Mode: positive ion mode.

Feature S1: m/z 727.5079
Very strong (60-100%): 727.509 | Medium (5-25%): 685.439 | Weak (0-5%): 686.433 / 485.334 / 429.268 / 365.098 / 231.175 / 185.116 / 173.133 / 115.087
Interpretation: Low-mass fragments fit 173.133 C13H17+, 115.087 C5H11N2O+. Retention 464 s.

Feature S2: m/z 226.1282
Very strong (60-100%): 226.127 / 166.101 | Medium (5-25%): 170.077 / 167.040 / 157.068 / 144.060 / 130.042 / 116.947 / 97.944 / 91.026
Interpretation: Unassigned. Retention 596 s.

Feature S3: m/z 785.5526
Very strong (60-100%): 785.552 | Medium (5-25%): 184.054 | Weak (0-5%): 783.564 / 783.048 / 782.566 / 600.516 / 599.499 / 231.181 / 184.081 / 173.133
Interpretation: Low-mass fragments fit 173.133 C13H17+. Retention 487 s.

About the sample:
Organism or sample type: Chalciporus piperatus
Instrument: impact HD
Setting: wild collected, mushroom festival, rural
Extract: methanol
Material: mushroom fruiting body tissue
Project: Mount Pisgah Mushrooms 2019 Samples
Repository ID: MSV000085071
